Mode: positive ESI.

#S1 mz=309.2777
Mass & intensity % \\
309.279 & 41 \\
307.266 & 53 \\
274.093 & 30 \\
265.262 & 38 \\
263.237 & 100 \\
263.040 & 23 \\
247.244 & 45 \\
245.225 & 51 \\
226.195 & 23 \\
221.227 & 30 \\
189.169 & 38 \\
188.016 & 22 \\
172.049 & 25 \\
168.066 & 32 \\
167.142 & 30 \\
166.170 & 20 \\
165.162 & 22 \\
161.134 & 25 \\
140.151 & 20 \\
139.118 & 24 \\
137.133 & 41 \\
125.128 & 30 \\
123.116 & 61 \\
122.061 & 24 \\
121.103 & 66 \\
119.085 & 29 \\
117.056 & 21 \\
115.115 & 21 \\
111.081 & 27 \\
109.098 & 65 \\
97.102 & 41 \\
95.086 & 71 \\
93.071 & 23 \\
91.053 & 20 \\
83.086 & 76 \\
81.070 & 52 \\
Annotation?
Ion formula C20H37O2+; adduct and structure open. Eluted at 0.9 min.

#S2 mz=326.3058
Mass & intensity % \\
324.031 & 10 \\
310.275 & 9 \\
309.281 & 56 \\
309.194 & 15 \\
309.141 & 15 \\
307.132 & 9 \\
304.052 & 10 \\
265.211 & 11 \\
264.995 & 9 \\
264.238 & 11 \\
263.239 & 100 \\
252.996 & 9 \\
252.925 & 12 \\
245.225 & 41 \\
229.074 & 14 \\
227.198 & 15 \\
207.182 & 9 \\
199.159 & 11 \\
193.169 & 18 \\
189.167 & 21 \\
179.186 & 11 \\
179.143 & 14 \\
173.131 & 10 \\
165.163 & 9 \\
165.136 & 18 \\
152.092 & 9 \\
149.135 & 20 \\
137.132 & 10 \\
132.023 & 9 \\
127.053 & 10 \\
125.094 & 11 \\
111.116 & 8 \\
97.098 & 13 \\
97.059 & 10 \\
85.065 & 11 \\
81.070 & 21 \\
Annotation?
Fragments with one fitting formula: 137.132 C10H17+, 85.065 C5H9O+, 81.070 C6H9+. No formula scored well. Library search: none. Eluted at 1.3 min.

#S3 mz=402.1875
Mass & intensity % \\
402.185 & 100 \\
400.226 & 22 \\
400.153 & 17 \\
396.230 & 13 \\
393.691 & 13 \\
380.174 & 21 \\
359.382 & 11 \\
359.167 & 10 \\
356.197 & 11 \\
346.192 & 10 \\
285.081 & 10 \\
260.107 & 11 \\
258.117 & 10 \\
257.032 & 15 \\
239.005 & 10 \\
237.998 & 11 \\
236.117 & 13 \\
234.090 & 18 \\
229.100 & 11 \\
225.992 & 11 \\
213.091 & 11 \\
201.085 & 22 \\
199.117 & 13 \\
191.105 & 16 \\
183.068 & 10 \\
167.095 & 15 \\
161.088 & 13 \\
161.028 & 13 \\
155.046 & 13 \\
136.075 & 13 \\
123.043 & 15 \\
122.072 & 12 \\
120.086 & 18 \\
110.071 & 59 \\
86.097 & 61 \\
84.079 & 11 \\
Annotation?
Fragments with one fitting formula: 136.075 C8H10NO+, 110.071 C5H8N3+, 86.097 C5H12N+. Possible markers: 136.075 (tyrosine immonium), 110.071 (histidine immonium), 86.097 (leucine or isoleucine immonium). No formula scored well. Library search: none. Eluted at 1.9 min.

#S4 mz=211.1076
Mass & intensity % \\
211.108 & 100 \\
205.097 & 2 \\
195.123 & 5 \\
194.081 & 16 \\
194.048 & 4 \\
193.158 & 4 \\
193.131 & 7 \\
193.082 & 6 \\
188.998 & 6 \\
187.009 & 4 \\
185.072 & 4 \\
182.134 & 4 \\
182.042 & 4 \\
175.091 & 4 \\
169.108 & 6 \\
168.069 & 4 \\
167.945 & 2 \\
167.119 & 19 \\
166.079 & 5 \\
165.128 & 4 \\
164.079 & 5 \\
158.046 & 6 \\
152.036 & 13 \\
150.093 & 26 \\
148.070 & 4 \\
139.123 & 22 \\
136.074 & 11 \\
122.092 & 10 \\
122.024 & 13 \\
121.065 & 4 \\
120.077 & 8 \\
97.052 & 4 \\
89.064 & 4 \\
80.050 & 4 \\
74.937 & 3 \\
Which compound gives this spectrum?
Ion formula probably C10H15N2O3+. Eluted at 2.0 min.

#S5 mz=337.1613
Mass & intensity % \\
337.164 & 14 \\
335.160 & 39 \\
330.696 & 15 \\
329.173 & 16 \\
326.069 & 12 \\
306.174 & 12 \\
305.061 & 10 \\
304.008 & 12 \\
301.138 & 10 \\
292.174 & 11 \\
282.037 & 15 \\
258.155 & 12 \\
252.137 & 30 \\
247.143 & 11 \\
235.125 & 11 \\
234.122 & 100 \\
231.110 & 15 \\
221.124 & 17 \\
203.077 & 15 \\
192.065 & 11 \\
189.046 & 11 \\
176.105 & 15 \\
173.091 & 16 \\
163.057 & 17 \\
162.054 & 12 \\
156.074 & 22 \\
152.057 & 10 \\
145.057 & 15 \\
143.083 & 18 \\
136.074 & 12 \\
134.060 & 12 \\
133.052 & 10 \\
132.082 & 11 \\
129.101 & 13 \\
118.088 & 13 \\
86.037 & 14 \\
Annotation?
Fragments with one fitting formula: 173.091 C7H13N2O3+. No formula scored well. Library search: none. Eluted at 2.1 min.

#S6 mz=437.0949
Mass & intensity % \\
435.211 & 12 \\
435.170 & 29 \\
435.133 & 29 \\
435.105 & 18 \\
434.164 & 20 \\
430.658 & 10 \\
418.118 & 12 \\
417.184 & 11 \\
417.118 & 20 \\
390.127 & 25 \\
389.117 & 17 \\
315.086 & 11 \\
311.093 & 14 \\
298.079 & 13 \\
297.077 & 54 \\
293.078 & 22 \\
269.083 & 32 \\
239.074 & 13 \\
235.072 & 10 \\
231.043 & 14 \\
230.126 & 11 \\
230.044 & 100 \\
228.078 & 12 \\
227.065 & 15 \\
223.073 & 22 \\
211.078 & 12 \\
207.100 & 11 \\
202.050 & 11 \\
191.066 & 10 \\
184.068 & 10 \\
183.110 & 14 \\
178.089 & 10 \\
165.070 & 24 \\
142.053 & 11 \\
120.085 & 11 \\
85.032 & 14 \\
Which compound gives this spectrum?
Ion formula C20H18N2NaO8+; adduct and structure open. Another ion of the same compound would help confirm this. Eluted at 2.1 min.

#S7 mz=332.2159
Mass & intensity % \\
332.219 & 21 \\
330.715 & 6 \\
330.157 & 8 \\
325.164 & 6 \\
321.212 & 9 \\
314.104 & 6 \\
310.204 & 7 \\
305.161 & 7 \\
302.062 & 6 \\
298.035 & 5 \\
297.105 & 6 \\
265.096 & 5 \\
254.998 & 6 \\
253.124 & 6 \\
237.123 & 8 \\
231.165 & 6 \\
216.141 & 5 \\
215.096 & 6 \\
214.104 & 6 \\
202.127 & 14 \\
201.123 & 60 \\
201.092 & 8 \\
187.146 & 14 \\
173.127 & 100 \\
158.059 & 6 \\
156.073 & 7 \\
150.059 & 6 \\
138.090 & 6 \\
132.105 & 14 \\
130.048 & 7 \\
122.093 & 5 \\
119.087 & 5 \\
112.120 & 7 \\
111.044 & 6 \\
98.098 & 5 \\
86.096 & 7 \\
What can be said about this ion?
Fragments with one fitting formula: 111.044 C6H7O2+, 86.096 C5H12N+. No formula scored well. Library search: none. Eluted at 2.2 min.

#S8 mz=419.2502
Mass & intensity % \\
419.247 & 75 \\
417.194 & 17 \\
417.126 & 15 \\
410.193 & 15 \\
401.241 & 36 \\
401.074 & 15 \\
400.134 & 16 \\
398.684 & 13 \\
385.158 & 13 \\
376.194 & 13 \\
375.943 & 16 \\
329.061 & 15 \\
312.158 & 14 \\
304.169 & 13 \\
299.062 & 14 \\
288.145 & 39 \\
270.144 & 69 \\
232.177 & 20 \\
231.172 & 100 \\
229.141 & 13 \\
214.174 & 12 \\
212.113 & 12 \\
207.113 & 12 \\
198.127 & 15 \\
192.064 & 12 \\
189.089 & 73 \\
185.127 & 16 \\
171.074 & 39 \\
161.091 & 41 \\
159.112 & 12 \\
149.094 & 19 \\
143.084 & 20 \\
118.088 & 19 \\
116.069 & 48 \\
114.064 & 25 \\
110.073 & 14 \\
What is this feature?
Fragments with one fitting formula: 161.091 C6H13N2O3+. Ranked ion formulas (unconfirmed): C19H31N8O3+ 0.08. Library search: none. Eluted at 2.3 min.

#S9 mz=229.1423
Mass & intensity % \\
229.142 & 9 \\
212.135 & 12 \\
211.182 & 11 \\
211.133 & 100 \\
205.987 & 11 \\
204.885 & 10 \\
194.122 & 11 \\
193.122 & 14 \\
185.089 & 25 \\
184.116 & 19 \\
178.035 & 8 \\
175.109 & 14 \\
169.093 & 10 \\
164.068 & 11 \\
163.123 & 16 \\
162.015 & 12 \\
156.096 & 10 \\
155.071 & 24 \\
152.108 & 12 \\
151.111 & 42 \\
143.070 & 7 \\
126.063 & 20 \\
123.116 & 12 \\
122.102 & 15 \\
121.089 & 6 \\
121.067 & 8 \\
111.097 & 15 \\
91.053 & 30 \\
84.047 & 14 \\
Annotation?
Ion formula probably C12H21O4+. A better scan would help confirm this. Eluted at 2.7 min.

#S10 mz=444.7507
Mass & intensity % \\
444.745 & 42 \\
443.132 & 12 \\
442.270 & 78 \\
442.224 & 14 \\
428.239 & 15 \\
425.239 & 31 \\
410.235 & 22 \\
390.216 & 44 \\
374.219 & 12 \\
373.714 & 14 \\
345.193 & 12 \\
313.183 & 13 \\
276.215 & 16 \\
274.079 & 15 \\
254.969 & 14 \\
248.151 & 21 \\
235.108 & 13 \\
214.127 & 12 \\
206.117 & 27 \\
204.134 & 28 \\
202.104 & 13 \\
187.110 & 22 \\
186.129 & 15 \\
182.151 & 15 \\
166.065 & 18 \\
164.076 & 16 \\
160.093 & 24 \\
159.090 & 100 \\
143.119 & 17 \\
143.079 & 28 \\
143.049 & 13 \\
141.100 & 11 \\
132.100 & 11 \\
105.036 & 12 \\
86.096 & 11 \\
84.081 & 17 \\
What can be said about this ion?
Fragments with one fitting formula: 86.096 C5H12N+, 84.081 C5H10N+. Possible markers: 84.081 (lysine or pipecolate immonium). No formula scored well. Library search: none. Eluted at 2.7 min.

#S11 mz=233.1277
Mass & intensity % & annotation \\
233.128 & 39 & precursor \\
225.137 & 7 &  \\
224.129 & 5 &  \\
217.100 & 16 &  \\
216.101 & 100 & C13H14NO2+ loss of NH3 \\
212.048 & 11 &  \\
191.073 & 7 &  \\
191.025 & 5 &  \\
187.090 & 5 &  \\
186.095 & 33 &  \\
184.975 & 5 &  \\
184.077 & 7 &  \\
174.092 & 33 &  \\
172.109 & 17 &  \\
170.060 & 10 & C11H8NO+ loss of C2H9NO \\
167.947 & 5 &  \\
160.066 & 5 &  \\
159.092 & 42 & C10H11N2+ loss of C3H6O2 \\
158.096 & 8 & C11H12N+ loss of C2H5NO2 \\
155.069 & 6 &  \\
150.973 & 6 &  \\
147.088 & 6 &  \\
146.061 & 6 & C9H8NO+ loss of C4H9NO \\
144.982 & 7 &  \\
144.081 & 17 & C10H10N+ loss of C3H7NO2 \\
143.074 & 46 &  \\
142.062 & 9 &  \\
133.085 & 12 &  \\
132.080 & 18 & C9H10N+ loss of C4H7NO2 \\
131.067 & 5 &  \\
130.065 & 7 & C9H8N+ loss of C4H9NO2 \\
128.062 & 7 &  \\
124.992 & 5 &  \\
115.051 & 5 &  \\
102.058 & 8 &  \\
87.047 & 5 &  \\
Identity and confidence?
Ion formula probably C13H17N2O2+. A better scan would help confirm this. Eluted at 2.8 min.

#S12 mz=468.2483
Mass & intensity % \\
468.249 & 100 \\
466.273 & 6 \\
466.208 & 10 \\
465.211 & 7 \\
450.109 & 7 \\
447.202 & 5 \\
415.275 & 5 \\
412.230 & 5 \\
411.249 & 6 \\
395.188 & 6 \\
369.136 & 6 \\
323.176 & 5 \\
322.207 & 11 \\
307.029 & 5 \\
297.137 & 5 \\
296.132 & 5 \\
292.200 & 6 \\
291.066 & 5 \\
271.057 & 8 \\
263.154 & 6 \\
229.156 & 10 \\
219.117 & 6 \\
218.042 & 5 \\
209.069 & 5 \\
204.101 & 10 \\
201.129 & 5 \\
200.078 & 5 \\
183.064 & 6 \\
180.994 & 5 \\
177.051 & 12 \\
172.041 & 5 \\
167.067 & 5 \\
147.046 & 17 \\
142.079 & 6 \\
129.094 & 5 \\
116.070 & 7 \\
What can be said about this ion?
Ion formula probably C26H34N3O5+. Eluted at 3.0 min.

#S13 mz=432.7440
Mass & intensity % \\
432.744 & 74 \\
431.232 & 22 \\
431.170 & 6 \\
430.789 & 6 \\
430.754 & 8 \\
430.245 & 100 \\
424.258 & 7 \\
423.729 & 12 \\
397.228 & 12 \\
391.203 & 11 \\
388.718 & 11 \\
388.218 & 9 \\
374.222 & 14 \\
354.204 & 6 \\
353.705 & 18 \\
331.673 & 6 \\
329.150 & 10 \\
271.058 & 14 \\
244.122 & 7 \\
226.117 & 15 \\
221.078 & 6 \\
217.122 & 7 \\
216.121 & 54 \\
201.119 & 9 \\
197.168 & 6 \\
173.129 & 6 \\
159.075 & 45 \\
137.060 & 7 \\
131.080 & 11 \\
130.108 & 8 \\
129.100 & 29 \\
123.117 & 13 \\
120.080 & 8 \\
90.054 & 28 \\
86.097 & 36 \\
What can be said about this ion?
Fragments with one fitting formula: 137.060 C8H9O2+, 123.117 C9H15+, 86.097 C5H12N+. Possible markers: 86.097 (leucine or isoleucine immonium). No formula scored well. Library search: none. Eluted at 3.0 min.

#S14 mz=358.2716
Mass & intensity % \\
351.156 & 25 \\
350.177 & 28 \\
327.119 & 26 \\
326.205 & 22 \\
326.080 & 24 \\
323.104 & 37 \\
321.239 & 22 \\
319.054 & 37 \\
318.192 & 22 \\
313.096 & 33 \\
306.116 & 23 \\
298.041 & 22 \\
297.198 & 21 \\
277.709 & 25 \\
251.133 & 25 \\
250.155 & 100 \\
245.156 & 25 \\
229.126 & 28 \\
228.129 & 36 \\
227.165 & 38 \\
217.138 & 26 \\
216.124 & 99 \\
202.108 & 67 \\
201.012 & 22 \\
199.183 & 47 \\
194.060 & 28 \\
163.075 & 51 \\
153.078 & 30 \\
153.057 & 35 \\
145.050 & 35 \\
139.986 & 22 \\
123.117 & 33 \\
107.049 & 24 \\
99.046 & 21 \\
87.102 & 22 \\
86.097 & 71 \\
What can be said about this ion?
Fragments with one fitting formula: 107.049 C7H7O+, 86.097 C5H12N+. Possible markers: 86.097 (leucine or isoleucine immonium). No formula scored well. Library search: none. Eluted at 3.1 min.

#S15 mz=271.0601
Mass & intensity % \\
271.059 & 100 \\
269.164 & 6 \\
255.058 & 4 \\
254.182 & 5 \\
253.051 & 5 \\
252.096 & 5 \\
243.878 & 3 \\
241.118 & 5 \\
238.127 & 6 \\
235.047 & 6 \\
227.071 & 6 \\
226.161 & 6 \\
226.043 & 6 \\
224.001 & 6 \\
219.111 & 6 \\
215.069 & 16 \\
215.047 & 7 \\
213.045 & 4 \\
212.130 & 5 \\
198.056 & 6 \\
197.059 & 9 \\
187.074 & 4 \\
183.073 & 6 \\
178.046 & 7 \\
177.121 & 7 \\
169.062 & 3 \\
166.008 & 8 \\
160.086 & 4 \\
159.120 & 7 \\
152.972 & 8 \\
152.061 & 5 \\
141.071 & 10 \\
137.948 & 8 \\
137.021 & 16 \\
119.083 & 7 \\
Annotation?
Ion formula probably C15H11O5+. Eluted at 3.2 min.

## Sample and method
Organism or sample type: Mus musculus
Instrument: maXis
Project: CalTech murine model autism study
